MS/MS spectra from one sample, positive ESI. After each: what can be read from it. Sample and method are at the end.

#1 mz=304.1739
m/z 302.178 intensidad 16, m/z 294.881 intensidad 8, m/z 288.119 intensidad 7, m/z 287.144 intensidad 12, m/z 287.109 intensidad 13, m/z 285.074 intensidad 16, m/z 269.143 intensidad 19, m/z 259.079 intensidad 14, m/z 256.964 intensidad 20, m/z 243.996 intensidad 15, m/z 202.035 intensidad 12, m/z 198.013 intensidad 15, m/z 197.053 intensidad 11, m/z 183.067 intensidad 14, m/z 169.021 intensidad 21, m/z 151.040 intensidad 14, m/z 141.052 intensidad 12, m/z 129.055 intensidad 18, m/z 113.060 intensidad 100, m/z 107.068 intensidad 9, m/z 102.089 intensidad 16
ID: Best ion formula, uncertain: C14H26NO6+. A better scan would help confirm this. Elutes at 1.1 min.

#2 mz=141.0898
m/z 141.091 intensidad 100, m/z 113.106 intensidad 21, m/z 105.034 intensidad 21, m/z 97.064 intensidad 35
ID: The ion is C8H13O2+. A better scan would help confirm this. Elutes at 1.1 min.

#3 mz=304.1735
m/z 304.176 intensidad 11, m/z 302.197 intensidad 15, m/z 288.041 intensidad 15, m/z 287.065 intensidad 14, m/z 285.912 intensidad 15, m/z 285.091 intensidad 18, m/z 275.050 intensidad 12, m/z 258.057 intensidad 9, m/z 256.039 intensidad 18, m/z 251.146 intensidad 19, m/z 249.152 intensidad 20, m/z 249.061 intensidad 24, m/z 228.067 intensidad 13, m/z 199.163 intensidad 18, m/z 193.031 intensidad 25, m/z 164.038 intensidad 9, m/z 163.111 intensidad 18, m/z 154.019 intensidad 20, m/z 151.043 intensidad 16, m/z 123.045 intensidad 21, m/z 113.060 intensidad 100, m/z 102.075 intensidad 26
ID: Best ion formula, uncertain: C14H26NO6+. A better scan would help confirm this. Elutes at 1.1 min.

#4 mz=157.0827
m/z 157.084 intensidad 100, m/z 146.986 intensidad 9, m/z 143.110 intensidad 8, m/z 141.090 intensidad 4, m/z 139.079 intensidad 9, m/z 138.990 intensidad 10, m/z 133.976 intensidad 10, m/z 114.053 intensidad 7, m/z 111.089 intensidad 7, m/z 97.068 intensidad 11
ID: Best ion formula, uncertain: C6H14NaO3+. A better scan would help confirm this. Elutes at 1.2 min.

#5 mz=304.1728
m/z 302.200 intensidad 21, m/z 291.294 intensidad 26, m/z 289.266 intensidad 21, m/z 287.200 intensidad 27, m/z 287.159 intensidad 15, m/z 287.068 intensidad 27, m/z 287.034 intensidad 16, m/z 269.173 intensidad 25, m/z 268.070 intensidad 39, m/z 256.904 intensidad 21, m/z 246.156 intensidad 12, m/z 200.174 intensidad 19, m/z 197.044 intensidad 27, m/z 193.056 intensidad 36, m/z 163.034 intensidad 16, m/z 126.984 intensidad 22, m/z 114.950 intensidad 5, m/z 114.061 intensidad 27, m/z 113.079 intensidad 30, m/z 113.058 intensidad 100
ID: Best ion formula, uncertain: C14H26NO6+. A better scan would help confirm this. Much of the strong signal is not assigned to this ion. Elutes at 1.2 min.

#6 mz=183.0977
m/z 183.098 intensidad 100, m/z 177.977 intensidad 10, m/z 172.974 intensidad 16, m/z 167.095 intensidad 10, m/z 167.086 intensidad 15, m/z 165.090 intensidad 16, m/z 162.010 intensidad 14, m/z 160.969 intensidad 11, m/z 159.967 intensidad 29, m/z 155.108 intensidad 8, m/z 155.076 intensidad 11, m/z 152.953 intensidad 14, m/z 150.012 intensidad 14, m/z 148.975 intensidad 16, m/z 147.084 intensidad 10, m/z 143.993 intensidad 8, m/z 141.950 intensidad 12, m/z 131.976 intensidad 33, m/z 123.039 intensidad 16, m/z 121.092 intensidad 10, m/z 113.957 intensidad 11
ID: Likely inorganic or metal-containing ion. A better scan would help confirm this. Elutes at 1.3 min.

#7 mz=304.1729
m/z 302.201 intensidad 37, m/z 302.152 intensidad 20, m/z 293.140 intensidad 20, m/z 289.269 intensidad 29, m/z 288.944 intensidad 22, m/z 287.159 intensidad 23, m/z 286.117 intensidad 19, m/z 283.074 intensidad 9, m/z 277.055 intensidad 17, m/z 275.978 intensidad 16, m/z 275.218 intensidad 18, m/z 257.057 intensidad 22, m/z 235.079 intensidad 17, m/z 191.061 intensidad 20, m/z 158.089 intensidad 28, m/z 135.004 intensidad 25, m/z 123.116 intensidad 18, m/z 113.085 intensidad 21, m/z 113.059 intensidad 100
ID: Best ion formula, uncertain: C14H26NO6+. A better scan would help confirm this. Much of the strong signal is not assigned to this ion. Elutes at 1.3 min.

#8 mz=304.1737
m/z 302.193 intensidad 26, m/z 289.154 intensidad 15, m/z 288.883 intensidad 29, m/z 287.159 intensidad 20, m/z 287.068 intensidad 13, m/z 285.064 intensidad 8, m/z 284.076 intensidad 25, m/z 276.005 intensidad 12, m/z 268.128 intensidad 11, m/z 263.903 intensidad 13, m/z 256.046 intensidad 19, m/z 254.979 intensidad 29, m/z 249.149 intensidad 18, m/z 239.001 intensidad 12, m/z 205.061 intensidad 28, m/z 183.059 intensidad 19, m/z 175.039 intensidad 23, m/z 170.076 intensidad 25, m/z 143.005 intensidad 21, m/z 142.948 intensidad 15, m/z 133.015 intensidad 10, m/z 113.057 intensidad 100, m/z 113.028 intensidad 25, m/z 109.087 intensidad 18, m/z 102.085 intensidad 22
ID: Best ion formula, uncertain: C14H26NO6+. A better scan would help confirm this. Much of the strong signal is not assigned to this ion. Elutes at 1.3 min.

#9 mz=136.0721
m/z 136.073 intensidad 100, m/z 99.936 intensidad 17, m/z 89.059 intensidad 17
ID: Best ion formula, uncertain: C3H10N3O3+. A better scan would help confirm this. Elutes at 1.3 min.

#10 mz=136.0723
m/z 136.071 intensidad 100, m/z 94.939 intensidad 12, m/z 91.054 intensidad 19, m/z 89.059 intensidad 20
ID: Best ion formula, uncertain: C3H10N3O3+. A better scan would help confirm this. Elutes at 1.4 min.

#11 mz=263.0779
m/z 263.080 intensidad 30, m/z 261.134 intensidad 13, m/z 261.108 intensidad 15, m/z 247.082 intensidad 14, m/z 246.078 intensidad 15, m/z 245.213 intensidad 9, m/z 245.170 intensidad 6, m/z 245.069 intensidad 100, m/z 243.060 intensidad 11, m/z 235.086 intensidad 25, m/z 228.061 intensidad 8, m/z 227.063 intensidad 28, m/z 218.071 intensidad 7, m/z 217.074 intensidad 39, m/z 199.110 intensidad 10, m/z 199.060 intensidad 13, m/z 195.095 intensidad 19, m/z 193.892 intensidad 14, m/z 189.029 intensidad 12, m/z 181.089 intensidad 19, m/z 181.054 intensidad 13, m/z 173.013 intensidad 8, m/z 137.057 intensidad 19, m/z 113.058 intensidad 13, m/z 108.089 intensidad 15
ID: Losses from the precursor: H2O to 245.069, CH2O2 to 217.074, CH2O2 + H2O to 199.060. Formula candidates: C9H16N2O5P+ 0.35. Elutes at 1.4 min.

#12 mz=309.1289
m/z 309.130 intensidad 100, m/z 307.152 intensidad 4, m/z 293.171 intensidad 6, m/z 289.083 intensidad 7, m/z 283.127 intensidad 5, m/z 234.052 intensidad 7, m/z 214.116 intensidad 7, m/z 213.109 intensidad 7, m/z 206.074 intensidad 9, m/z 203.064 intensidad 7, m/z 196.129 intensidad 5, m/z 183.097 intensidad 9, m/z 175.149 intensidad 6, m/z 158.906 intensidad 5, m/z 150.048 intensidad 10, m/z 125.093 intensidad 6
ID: The ion is C14H22NaO6+. Another ion of the same compound would help confirm this. Elutes at 1.4 min.

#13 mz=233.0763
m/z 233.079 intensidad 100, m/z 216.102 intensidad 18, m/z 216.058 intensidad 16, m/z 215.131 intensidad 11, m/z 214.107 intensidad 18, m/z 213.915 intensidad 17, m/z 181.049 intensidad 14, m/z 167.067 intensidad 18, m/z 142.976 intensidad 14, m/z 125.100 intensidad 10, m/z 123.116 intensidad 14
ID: Best ion formula, uncertain: C11H14NaO4+. A better scan would help confirm this. Elutes at 1.4 min.

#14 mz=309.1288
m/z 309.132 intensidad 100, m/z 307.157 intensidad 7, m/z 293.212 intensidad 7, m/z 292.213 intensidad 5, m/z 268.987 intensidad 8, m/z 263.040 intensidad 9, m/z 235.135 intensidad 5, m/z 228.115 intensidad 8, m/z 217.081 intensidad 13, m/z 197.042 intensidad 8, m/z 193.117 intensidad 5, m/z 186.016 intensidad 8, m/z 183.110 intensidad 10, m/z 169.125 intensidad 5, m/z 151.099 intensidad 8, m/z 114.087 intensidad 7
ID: Best ion formula, uncertain: C14H22NaO6+. Another ion of the same compound would help confirm this. Elutes at 1.4 min.

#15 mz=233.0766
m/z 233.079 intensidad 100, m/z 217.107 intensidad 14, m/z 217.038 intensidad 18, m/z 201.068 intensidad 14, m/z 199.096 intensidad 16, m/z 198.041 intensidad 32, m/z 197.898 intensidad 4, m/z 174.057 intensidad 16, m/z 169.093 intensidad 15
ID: Best ion formula, uncertain: C11H14NaO4+. A better scan would help confirm this. Elutes at 1.5 min.

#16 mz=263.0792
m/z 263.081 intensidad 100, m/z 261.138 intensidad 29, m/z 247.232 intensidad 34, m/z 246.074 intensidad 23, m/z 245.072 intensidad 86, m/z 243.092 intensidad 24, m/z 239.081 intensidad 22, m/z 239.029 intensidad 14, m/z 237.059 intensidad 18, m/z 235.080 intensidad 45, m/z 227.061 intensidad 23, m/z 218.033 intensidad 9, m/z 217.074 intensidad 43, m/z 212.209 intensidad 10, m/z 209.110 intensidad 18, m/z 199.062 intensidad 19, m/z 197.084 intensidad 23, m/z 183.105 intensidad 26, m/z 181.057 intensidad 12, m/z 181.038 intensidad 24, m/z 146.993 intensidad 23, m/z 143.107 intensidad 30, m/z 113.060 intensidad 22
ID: Losses from the precursor: CH2O2 to 217.074, CH2O2 + H2O to 199.062. Elutes at 1.5 min.

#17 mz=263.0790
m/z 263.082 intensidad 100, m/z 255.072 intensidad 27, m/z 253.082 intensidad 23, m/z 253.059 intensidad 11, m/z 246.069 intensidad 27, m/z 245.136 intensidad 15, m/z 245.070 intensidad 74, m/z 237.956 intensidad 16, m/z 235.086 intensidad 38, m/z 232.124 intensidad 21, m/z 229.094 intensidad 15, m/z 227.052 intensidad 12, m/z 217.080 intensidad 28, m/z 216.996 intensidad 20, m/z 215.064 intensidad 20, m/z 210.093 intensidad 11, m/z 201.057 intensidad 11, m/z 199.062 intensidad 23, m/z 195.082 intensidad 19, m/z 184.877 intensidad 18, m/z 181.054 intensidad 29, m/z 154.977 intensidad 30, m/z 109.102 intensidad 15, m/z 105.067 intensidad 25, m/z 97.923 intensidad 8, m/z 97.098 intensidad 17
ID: Losses from the precursor: H2O to 245.070, CO to 235.086, CH2O2 + H2O to 199.062. Formula candidates: C9H16N2O5P+ 0.52. If right, neutral C9H15N2O5P, [M+H]+. If C9H16N2O5P+: fragments: 245.070 C9H14N2O4P+, 235.086 C8H16N2O4P+, 109.102 C8H13+, 105.067 C3H9N2O2+. Elutes at 1.5 min.

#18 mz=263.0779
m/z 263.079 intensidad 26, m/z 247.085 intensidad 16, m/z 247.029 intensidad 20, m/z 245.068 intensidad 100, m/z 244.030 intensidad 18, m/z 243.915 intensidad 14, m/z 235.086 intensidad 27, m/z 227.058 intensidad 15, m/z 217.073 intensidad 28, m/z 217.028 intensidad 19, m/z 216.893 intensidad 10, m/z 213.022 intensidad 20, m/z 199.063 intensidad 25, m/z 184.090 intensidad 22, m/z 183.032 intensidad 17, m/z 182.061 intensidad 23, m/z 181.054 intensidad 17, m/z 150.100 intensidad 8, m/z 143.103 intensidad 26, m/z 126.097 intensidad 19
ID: Losses from the precursor: H2O to 245.068, 2 H2O to 227.058, CH2O2 to 217.073, CH2O2 + H2O to 199.063. Formula candidates: C9H16N2O5P+ 0.20; C14H12N2NaO2+ 0.08. Elutes at 1.5 min.

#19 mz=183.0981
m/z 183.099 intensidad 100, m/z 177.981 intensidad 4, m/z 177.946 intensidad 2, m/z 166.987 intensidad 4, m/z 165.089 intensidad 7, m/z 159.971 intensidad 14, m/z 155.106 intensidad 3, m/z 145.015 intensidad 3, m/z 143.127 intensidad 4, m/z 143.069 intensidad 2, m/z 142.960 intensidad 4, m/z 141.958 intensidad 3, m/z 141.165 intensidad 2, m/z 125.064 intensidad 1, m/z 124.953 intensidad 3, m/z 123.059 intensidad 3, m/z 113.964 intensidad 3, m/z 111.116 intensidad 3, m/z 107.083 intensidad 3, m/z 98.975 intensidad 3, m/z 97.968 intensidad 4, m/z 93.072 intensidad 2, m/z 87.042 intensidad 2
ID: Best ion formula, uncertain: C8H16NaO3+. A better scan would help confirm this. Elutes at 1.6 min.

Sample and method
Acquired on: maXis
Run details: method: reverse phase C18, positive ESI, Maxis Impact II; run type: blank
Title: Lululemon clothes study
